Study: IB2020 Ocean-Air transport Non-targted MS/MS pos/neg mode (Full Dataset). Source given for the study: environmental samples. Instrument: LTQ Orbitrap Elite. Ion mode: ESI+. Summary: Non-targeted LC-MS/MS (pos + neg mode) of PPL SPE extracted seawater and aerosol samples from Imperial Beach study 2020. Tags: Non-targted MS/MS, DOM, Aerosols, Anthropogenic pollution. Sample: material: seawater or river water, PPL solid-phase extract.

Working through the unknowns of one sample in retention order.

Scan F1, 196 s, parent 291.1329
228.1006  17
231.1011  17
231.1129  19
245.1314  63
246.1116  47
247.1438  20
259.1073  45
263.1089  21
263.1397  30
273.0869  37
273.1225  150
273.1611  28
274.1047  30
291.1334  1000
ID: The ion is C15H19N2O4+. A better scan would help confirm this.

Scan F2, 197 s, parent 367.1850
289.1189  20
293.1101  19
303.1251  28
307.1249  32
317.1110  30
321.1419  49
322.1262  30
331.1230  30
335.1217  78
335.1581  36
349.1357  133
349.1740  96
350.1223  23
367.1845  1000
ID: Best ion formula, uncertain: C21H28NaO4+.

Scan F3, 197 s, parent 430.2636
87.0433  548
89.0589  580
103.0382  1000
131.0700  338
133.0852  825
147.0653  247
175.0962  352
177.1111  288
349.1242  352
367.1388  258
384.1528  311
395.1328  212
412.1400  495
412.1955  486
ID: The ion is C18H40NO10+. A better scan would help confirm this.

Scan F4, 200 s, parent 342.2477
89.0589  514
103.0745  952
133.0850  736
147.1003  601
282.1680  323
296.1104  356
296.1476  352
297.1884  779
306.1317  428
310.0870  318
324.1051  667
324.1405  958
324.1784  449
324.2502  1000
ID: C15H36NO7+; most likely C15H32O7 as [M+NH4]+. No structure assigned.

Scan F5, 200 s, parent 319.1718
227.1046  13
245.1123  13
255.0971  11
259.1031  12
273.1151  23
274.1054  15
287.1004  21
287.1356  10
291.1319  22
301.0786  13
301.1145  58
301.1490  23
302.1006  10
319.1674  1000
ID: Likely calcium adduct ion: CaC13H31N2O2S+. Confidence 0.63.

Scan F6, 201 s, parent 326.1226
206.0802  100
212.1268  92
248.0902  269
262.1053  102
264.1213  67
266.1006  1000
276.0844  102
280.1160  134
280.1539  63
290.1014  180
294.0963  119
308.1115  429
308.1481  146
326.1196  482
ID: [M+H]+ of C15H19NO7; a weak lead is O=C(O)CCCC(NC(Cc1ccc(O)cc1)C(=O)O)C(=O)O or something close to it. Confidence 0.53.
Possible structures for C15H19NO7 [M+H]+ (probability): O=C(O)CCCC(NC(Cc1ccc(O)cc1)C(=O)O)C(=O)O (26%); CC(=O)OC(C)C(NC(Cc1ccc(O)cc1)C(=O)O)C(=O)O (18%); other (56%)
Peak assignments: 206.0802 C11H12NO3+; 212.1268 C11H18NO3+; 248.0902 C13H14NO4+ (C2H6O3 lost); 262.1053 C14H16NO4+ (CH2O2 + H2O lost); 264.1213 C14H18NO4+ (CH2O3 lost); 266.1006 C13H16NO5+ (C2H4O2 lost); 276.0844 C14H14NO5+ (CH6O2 lost); 280.1160 C14H18NO5+ (CH2O2 lost); 308.1115 C15H18NO6+ (H2O lost); 326.1196 C15H20NO7+ precursor

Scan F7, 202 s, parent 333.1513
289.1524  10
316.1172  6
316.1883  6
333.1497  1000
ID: Best ion formula, uncertain: C13H26NaO8+. This ion alone may not settle the call.

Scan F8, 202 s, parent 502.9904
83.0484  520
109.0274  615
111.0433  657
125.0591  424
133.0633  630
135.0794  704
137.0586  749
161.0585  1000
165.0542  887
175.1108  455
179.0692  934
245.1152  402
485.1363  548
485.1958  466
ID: By mass alone: 135.0794 C9H11O+, 133.0633 C9H9O+, 125.0591 C7H9O2+, 111.0433 C6H7O2+, 109.0274 C6H5O2+, 83.0484 C5H7O+.

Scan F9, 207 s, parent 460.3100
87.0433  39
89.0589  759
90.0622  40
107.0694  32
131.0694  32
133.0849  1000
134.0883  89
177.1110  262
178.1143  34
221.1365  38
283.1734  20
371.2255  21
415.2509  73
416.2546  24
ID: [M+NH4]+ of C20H42O10; best candidate, uncertain: PEG-10EO, CCOCCOCCOCCOCCOCCOCCOCCOCCOCCO. Confidence 0.55.
Possible structures for C20H42O10 [M+NH4]+ (probability): PEG-10EO, CCOCCOCCOCCOCCOCCOCCOCCOCCOCCO (55%); other (45%)
Peak assignments: 89.0589 C4H9O2+; 133.0849 C6H13O3+; 177.1110 C8H17O4+; 415.2509 C18H39O10+ (C2H7N lost)

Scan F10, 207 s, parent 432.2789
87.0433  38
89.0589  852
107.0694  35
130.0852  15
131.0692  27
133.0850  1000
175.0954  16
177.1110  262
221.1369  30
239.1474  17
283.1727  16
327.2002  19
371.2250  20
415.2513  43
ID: [M+NH4]+ of C18H38O10, probably Nonaethylene glycol, OCCOCCOCCOCCOCCOCCOCCOCCOCCO. Confidence 0.88.
Possible structures for C18H38O10 [M+NH4]+ (probability): Nonaethylene glycol, OCCOCCOCCOCCOCCOCCOCCOCCOCCO (88%); other (12%)
Peak assignments: 89.0589 C4H9O2+ (piece *CCOCCO); 133.0850 C6H13O3+ (piece *CCOCCOCCO); 177.1110 C8H17O4+ (piece *CCOCCOCCOCCO); 415.2513 C18H39O10+ (NH3 lost)

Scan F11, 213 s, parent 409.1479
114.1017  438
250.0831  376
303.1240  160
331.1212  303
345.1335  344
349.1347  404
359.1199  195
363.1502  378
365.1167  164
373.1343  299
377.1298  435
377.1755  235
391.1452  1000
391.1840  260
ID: By mass alone: 114.1017 C5H12N3+.

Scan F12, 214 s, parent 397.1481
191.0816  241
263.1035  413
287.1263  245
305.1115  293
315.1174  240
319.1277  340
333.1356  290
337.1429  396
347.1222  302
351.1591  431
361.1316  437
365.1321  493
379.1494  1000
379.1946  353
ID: Reads as metal adduct ion. Confidence 0.71.

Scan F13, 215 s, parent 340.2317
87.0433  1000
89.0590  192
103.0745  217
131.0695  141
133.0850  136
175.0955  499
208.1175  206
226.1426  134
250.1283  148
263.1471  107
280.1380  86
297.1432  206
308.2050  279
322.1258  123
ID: Best ion formula, uncertain: C15H34NO7+. A better scan would help confirm this. Confidence 0.75.
Peak assignments: 87.0433 C4H7O2+; 89.0590 C4H9O2+; 103.0745 C5H11O2+; 131.0695 C6H11O3+; 133.0850 C6H13O3+; 175.0955 C8H15O4+; 226.1426 C12H20NO3+; 263.1471 C12H23O6+ (C3H11NO lost); 308.2050 C14H30NO6+ (CH4O lost)

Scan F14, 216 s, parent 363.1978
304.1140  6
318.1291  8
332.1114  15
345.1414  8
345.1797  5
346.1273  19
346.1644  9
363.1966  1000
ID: The ion is C15H32NaO8+. This ion alone may not settle the call.

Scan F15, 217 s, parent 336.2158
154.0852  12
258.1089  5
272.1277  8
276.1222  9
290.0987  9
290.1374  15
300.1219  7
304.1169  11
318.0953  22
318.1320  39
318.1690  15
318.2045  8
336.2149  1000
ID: Likely calcium adduct ion: CaC13H34N3O4+. Confidence 0.58.

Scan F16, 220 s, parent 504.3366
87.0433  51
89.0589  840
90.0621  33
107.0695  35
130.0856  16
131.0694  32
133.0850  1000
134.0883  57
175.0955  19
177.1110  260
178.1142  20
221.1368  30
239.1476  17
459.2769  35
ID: [M+NH4]+ of C22H46O11; best candidate, uncertain: CCOCCOCCOCCOCCOCCOCCOCCOCCOCCOCCO. Confidence 0.64.
Possible structures for C22H46O11 [M+NH4]+ (probability): CCOCCOCCOCCOCCOCCOCCOCCOCCOCCOCCO (64%); OCCOCCOCCOCCOCCCCOCCOCCOCCOCCOCCO (3%); other (33%)
Peak assignments: 87.0433 C4H7O2+; 89.0589 C4H9O2+; 133.0850 C6H13O3+; 177.1110 C8H17O4+

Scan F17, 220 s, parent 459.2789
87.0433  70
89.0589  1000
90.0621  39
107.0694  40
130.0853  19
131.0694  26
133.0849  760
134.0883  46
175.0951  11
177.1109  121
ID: [M+H]+ of C20H42O11, probably decaethylene glycol, OCCOCCOCCOCCOCCOCCOCCOCCOCCOCCO. Likely class: Organooxygen compounds. Confidence 0.72.
Possible structures for C20H42O11 [M+H]+ (probability): decaethylene glycol, OCCOCCOCCOCCOCCOCCOCCOCCOCCOCCO (72%); other (28%)
Peak assignments: 87.0433 C4H7O2+; 89.0589 C4H9O2+ (piece *CCOCCO); 133.0849 C6H13O3+ (piece *CCOCCOCCO); 177.1109 C8H17O4+ (piece *CCOCCOCCOCCO)

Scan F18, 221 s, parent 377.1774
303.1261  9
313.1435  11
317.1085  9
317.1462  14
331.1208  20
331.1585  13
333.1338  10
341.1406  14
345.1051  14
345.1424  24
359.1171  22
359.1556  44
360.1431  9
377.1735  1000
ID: Reads as metal adduct ion. Confidence 0.63.

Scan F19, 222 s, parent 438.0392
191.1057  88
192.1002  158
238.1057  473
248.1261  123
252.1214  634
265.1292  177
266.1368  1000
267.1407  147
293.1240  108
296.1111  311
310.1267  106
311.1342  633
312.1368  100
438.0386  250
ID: Unknown.

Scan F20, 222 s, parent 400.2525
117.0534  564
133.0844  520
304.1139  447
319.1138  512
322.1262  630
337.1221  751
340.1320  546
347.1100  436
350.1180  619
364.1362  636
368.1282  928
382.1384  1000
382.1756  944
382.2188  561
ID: The ion is C17H38NO9+. A better scan would help confirm this.

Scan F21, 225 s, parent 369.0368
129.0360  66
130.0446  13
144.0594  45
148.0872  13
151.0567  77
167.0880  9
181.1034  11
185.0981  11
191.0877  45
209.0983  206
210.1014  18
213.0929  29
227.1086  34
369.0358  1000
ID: Candidate ion formulas, none certain: C16H18O4PS2+ 0.28; C17H18ClO3S2+ 0.23.

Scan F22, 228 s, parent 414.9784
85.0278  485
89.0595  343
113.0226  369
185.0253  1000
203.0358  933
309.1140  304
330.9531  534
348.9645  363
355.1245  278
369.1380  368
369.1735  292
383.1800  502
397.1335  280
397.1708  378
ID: By mass alone: 113.0226 C5H5O3+, 89.0595 C4H9O2+, 85.0278 C4H5O2+. Possible markers: 89.0595 (polyethylene glycol unit).

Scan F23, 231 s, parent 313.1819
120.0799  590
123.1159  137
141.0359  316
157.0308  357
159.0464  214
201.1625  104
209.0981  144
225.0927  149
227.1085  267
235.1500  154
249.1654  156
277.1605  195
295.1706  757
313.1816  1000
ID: Neutral losses: H2O to 295.1706, 2 H2O to 277.1605, CH2O2 + H2O to 249.1654. By mass alone: 123.1159 C9H15+.

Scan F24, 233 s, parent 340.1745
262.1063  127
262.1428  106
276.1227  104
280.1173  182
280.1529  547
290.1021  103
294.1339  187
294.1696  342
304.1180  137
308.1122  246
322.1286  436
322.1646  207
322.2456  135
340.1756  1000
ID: Neutral losses: C2H4O2 to 280.1529.

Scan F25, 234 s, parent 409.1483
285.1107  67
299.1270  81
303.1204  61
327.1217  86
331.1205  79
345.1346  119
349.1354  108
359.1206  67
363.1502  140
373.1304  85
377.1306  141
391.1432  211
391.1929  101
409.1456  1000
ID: Best ion formula, uncertain: C20H25O9+.

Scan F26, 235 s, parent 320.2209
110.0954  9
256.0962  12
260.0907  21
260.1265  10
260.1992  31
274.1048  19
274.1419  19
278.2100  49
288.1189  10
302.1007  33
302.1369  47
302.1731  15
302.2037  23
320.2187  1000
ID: C19H30NO3+; most likely C19H29NO3 as [M+H]+. No structure assigned.

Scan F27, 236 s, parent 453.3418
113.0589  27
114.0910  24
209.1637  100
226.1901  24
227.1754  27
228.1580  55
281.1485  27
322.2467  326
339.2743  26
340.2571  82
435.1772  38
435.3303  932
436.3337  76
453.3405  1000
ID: [M+H]+ of C24H44N4O4; best candidate, uncertain: O=C1CCCCCNC(=O)CCCCCNC(=O)CCCCCNC(=O)CCCCCN1. Confidence 0.64.
Possible structures for C24H44N4O4 [M+H]+ (probability): O=C1CCCCCNC(=O)CCCCCNC(=O)CCCCCNC(=O)CCCCCN1 (64%); other (36%)
Peak assignments: 209.1637 C12H21N2O+; 228.1580 C12H22NO3+; 322.2467 C18H32N3O2+; 340.2571 C18H34N3O3+; 435.3303 C24H43N4O3+ (H2O lost); 453.3405 C24H45N4O4+ precursor

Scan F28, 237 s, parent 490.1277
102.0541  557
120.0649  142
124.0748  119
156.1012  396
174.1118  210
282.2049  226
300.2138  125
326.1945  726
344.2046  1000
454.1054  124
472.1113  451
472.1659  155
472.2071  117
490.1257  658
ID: Neutral losses: 2 H2O to 454.1054. By mass alone: 174.1118 C8H16NO3+, 156.1012 C8H14NO2+, 124.0748 C7H10NO+, 120.0649 C4H10NO3+, 102.0541 C4H8NO2+.

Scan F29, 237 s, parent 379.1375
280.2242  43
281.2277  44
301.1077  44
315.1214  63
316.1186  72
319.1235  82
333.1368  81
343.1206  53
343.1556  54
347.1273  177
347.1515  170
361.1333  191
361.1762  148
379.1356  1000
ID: The ion is C19H23O8+. A better scan would help confirm this.
